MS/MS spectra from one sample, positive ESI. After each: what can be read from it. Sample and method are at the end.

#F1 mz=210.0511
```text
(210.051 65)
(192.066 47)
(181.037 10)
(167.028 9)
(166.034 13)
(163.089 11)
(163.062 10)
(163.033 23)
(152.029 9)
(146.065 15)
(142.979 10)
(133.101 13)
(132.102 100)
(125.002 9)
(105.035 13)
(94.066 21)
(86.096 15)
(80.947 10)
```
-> Fragments with one fitting formula: 86.096 C5H12N+. Eluted at 35 s.

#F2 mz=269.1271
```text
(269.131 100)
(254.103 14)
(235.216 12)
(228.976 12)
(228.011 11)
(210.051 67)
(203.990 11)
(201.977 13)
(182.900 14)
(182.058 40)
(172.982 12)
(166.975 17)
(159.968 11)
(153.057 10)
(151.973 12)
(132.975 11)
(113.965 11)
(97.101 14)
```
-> Fragments with one fitting formula: 97.101 C7H13+. Eluted at 137 s.

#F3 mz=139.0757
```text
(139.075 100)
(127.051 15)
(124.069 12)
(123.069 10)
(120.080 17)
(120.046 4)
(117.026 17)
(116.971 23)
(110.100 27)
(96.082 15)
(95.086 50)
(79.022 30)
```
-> Mass differences fit CO2 to 95.086. Fragments with one fitting formula: 95.086 C7H11+. Eluted at 160 s.

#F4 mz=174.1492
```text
(174.149 11) (C9H20NO2+ precursor)
(157.140 5)
(156.138 100) (C9H18NO+ loss of H2O)
(114.090 5) (C6H12NO+ loss of C3H8O)
(111.117 4) (C8H15+ loss of CH5NO2)
(86.098 10)
```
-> C9H20NO2+; most likely C9H19NO2 as [M+H]+. No structure assigned. A better scan would help confirm this. Confidence 0.77. Eluted at 176 s.

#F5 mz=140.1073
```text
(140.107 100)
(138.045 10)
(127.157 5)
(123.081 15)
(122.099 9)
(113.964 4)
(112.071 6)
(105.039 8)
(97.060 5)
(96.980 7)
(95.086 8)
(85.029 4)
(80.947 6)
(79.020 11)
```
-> Tentative composition C8H14NO+. Eluted at 200 s.

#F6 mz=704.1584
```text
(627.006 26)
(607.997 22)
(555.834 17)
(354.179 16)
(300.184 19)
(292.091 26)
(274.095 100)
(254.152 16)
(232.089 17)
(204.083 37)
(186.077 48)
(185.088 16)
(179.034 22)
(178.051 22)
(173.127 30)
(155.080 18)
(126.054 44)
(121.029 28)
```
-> No annotation. Eluted at 200 s.

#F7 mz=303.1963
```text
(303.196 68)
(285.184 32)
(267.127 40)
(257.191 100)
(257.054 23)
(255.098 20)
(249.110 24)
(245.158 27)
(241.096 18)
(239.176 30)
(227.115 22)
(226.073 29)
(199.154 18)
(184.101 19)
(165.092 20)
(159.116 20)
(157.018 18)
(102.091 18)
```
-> Tentative composition C19H27O3+. Much of the strong signal is not assigned to this ion. Eluted at 248 s.

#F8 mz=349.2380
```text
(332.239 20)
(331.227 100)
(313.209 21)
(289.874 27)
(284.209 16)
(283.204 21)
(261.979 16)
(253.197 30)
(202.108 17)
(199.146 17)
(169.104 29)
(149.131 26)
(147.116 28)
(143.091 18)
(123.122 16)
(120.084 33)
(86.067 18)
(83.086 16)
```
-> Composition C21H33O4+; not identified further. Much of the strong signal is not assigned to this ion. Eluted at 250 s.

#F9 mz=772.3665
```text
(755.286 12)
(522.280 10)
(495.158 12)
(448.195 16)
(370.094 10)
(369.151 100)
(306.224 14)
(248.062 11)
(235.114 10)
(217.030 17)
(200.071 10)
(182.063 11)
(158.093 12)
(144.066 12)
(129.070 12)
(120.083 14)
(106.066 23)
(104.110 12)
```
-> Fragments with one fitting formula: 129.070 C10H9+, 106.066 C7H8N+. Eluted at 275 s.

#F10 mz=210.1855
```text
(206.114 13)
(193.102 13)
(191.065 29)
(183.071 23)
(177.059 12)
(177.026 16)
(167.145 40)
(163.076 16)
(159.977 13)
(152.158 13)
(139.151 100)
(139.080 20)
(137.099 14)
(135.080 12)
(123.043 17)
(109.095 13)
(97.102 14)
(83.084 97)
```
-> Composition C13H24NO+; not identified further. A better scan would help confirm this. Much of the strong signal is not assigned to this ion. Eluted at 276 s.

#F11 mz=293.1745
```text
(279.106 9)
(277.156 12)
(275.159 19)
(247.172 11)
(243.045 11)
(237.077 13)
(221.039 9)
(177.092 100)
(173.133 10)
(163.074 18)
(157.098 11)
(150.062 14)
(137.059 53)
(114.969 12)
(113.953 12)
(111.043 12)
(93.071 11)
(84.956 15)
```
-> Tentative composition C17H25O4+. Eluted at 293 s.

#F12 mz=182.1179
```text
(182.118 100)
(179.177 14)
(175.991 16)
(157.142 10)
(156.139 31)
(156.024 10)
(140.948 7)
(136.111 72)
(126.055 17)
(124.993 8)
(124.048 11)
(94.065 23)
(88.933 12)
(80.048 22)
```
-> C10H16NO2+; most likely C10H15NO2 as [M+H]+. No structure assigned. Eluted at 328 s.

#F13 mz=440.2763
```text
(440.279 16) (C20H43NO7P+ precursor)
(438.273 10)
(396.260 6)
(366.251 6)
(361.133 7)
(339.128 10)
(338.194 6)
(322.216 6)
(263.167 6)
(260.984 6)
(241.123 7) (C16H17O2+)
(215.119 5)
(214.091 6)
(185.078 8)
(184.073 100) (C5H15NO4P+)
(147.076 5)
(131.041 7)
(86.094 6)
```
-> Tentatively the lipid LPC 12:0 (C20H42NO7P, [M+H]+). Confidence 0.56. Eluted at 365 s.

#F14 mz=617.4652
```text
(617.466 11) (C33H66N2O6P+ precursor)
(600.458 3)
(540.004 10)
(477.996 4)
(475.992 3)
(455.973 5)
(416.391 3)
(393.965 4)
(351.958 4)
(321.242 4)
(288.933 6)
(274.928 4)
(269.946 3)
(227.922 5)
(185.082 8)
(184.073 100) (C5H15NO4P+)
(125.001 6)
```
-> C33H66N2O6P+; most likely C33H65N2O6P as [M+H]+. No structure assigned. Class: Sphingolipids. Confidence 0.80. Eluted at 542 s.

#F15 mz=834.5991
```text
(834.595 24) (C48H85NO8P+ precursor)
(832.578 5)
(509.283 4)
(185.075 6)
(184.074 100) (C5H15NO4P+)
(125.001 8) (C2H6O4P+)
```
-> Likely the lipid PC 40:6 (C48H84NO8P, [M+H]+). A better scan would help confirm this. Confidence 0.84. Eluted at 580 s.

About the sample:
Sample origin: Homo sapiens
Instrument: maXis 4G
Preparation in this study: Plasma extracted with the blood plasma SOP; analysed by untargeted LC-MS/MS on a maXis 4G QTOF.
Material: blood plasma
Clinical group: healthy
Project: Nobel twin study blood plasma
Accession: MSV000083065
